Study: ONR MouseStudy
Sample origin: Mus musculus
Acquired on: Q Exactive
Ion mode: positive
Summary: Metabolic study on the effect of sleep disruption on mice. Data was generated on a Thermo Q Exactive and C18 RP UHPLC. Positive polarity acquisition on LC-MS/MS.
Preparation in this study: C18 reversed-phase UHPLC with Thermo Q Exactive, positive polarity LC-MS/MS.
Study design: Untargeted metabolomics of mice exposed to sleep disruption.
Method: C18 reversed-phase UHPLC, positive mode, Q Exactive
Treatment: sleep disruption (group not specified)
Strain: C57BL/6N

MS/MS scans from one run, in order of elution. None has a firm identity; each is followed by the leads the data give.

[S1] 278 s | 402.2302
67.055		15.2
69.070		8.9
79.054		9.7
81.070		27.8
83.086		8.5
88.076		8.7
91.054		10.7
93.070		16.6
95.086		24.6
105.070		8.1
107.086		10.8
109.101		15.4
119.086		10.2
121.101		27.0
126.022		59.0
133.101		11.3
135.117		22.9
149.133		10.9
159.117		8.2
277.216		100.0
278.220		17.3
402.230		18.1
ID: A weak lead: FA 18:3;O amide of taurine, C20H35NO5S, [M+H]+.

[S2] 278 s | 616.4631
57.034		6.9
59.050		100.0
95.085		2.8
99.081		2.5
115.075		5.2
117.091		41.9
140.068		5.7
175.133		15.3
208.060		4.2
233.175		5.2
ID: [M+NH4]+ of C30H62O11, probably PPG (10), CC(O)COC(C)COC(C)COC(C)COC(C)COC(C)COC(C)COC(C)COC(C)COC(C)CO. Class: Organooxygen compounds.
Possible structures for C30H62O11 [M+NH4]+ (probability): PPG (10), CC(O)COC(C)COC(C)COC(C)COC(C)COC(C)COC(C)COC(C)COC(C)COC(C)CO, p=0.86; CC(O)COC(C)COC(C)COC(C)COC(C)COCC(C)OCC(C)OCC(C)OCC(C)OCC(C)O, p=0.04; not listed, p=0.10

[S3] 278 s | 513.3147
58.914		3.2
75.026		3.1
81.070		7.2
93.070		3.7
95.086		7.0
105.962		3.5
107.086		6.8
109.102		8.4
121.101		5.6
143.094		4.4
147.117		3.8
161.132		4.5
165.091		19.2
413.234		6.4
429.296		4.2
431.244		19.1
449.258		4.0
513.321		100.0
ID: Ion C29H46NaO6+, likely [M+Na]+ of C29H46O6; structure open. A better scan would help confirm this.

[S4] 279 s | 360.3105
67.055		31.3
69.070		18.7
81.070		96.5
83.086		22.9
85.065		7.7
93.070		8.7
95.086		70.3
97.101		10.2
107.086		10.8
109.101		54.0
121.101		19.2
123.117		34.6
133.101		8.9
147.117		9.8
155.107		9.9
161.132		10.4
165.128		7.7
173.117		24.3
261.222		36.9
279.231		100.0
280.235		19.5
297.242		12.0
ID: Ion C20H42NO4+, likely [M+NH4]+ of C20H38O4; structure open.

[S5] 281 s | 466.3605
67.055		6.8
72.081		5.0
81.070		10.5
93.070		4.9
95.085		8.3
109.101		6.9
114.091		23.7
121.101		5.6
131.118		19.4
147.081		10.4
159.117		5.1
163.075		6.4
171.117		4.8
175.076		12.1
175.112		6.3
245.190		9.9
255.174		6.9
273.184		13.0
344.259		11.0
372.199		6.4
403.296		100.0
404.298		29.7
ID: Low-mass fragments fit 121.101 C9H13+, 109.101 C8H13+, 95.085 C7H11+, 81.070 C6H9+, 67.055 C5H7+.

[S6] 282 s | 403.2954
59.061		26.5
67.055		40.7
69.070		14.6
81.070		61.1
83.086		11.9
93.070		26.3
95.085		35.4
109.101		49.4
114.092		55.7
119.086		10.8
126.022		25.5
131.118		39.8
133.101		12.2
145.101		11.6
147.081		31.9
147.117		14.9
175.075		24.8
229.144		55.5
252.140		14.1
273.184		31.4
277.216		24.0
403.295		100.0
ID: Ion formula probably C24H39N2O3+. Another ion of the same compound would help confirm this.

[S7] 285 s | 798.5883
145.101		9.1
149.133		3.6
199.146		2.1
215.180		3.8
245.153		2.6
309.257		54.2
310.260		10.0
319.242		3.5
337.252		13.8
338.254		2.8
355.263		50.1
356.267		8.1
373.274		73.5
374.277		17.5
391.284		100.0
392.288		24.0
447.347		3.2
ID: [2M+NH4]+ of C24H38O4; probably 12-Ketolithocholic acid, CC(CCC(=O)O)C1CCC2C3CCC4CC(O)CCC4(C)C3CC(=O)C12C or a near isomer. Another ion of the same compound would help confirm this.

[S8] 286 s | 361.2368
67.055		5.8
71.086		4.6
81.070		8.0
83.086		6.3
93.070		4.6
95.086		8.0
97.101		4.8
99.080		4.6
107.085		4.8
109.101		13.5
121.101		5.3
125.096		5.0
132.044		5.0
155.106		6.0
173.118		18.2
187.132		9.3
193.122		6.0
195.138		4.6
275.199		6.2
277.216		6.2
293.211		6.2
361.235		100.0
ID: Ion formula probably C22H33O4+.
